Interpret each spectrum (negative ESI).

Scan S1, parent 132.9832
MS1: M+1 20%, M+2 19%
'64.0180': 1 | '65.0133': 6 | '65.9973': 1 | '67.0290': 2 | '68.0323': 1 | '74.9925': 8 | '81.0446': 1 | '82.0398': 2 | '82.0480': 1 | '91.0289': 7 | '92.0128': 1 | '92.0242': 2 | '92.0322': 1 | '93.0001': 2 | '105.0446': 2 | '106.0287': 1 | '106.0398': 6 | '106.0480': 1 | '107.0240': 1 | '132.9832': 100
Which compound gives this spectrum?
Formula: undetermined. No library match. tR 1398 s. Energy setting: 35.

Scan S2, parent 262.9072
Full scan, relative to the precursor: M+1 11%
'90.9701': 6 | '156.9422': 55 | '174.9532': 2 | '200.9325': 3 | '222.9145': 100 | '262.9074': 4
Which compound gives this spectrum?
Reads as inorganic or metal-containing ion. tR 1420 s. Energy setting: 35.

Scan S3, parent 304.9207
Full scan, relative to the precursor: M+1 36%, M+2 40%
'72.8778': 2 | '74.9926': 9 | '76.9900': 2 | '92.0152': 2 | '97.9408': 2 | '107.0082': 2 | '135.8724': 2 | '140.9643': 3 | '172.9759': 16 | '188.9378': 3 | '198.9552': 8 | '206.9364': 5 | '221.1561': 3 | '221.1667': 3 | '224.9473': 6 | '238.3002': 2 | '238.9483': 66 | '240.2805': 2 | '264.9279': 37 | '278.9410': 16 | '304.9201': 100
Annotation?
Reads as inorganic or metal-containing ion. tR 1406 s. Energy setting: 35.

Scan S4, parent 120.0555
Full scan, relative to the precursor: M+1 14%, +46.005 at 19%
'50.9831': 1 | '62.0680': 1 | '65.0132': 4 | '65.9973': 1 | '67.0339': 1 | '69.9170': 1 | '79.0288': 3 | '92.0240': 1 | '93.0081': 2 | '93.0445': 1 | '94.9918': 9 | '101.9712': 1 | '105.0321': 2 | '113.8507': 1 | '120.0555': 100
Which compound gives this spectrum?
Neutral losses: C2H4 to 92.0240. Small ions: 93.0445 C5H5N2-, 92.0240 C4H2N3-, 79.0288 C4H3N2-. Formula: undetermined. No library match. tR 1198 s. Energy setting: 35.

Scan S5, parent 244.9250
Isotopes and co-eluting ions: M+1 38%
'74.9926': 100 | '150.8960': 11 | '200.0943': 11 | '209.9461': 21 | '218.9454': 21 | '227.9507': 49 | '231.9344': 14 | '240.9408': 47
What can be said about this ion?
Reads as inorganic or metal-containing ion. tR 1335 s. Energy setting: 35.

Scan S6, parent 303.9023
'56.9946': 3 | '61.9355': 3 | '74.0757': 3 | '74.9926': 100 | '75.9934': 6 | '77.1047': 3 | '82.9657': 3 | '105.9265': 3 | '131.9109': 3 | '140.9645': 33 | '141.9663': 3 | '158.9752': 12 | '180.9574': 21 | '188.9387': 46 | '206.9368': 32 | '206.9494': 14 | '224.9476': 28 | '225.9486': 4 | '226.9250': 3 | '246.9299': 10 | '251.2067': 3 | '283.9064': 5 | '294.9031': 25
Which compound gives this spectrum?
Reads as inorganic or metal-containing ion. tR 1410 s. Energy setting: 35.

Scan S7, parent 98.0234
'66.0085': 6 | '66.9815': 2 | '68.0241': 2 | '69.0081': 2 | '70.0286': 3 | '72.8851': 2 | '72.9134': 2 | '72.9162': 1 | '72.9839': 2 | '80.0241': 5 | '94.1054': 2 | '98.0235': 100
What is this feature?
Neutral losses: CO to 70.0286, CH5N to 66.9815. Small ions: 70.0286 C3H4NO-, 69.0081 C2HN2O-, 68.0241 C2H2N3-. Formula: undetermined. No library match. tR 1271 s. Energy setting: 35.

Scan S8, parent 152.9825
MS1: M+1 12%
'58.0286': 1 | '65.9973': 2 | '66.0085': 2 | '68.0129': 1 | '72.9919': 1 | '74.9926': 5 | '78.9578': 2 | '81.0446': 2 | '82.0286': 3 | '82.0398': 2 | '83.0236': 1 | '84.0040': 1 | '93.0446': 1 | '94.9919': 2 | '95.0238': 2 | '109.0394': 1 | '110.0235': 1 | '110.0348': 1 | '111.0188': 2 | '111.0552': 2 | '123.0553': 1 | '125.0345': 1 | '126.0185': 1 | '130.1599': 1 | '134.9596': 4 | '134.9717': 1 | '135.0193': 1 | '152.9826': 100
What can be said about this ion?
Tentative composition C6HO5-. Possibly formed in the source. tR 1359 s. Energy setting: 35.

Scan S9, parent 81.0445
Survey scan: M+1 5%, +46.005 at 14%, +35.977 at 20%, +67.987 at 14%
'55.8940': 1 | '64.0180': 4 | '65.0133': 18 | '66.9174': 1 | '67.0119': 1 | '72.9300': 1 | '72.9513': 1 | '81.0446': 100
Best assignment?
Neutral losses: NH3 to 64.0180. Small ions: 64.0180 C4H2N-. Formula: undetermined. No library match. tR 1244 s. Energy setting: 35.

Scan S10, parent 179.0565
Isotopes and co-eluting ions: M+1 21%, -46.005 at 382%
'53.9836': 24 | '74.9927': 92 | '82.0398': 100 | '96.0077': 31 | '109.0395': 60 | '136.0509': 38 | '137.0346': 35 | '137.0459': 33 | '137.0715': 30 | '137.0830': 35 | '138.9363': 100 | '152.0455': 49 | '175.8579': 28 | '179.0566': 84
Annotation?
Neutral losses: HCN to 152.0455, C2H2O to 137.0459. Small ions: 109.0395 C5H5N2O-, 96.0077 C4H2NO2-, 82.0398 C3H4N3-. Formula: undetermined. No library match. tR 1213 s. Energy setting: 35.

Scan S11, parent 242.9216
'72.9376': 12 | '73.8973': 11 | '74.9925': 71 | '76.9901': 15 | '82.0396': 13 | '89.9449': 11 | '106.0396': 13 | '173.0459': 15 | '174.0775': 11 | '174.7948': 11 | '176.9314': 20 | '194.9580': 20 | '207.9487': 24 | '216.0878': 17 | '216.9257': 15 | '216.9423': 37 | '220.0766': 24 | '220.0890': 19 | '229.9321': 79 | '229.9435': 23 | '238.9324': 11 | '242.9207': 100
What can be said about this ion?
Formula: undetermined. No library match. tR 1301 s. Energy setting: 35.

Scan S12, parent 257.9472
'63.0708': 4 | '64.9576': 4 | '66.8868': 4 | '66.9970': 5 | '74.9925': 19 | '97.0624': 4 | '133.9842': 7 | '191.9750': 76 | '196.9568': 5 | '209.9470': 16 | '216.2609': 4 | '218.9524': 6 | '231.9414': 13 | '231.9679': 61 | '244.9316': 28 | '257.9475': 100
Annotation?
Reads as inorganic or metal-containing ion. tR 1297 s. Energy setting: 35.

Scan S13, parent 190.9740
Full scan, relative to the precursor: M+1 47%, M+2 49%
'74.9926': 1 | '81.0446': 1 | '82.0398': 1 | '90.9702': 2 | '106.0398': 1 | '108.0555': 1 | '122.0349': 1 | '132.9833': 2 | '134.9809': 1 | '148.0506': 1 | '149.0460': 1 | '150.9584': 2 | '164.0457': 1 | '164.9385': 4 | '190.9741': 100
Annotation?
Formula: undetermined. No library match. tR 1300 s. Energy setting: 35.

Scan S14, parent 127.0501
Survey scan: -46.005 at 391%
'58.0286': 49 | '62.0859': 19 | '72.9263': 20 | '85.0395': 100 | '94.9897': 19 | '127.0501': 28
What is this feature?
Neutral losses: C2H2O to 85.0395. Small ions: 85.0395 C3H5N2O-, 58.0286 C2H4NO-. Formula: undetermined. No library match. tR 1246 s. Energy setting: 35.

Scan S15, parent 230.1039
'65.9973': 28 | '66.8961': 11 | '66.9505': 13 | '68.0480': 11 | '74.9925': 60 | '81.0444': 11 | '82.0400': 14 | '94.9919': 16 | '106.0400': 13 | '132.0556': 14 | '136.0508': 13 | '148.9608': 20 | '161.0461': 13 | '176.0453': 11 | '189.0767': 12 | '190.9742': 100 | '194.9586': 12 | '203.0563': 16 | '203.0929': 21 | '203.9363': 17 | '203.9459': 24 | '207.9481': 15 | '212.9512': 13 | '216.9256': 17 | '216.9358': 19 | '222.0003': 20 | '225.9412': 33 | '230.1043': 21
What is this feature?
Small ions: 132.0556 C7H6N3-, 106.0400 C5H4N3-, 82.0400 C3H4N3-, 81.0444 C4H5N2-. Formula: undetermined. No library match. tR 1379 s. Energy setting: 35.

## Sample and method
Instrument: Q Exactive
Sample: time: 48 hours; latitude and longitude as deposited: 48.15 N, 123.01 W; dose: 90 nM; method: HILIC negative mode DDA; treatment: 13C7,15N-labelled homarine; setting: Puget Sound seawater, 8 m depth, summer; material: marine particulate matter on filter
Dataset: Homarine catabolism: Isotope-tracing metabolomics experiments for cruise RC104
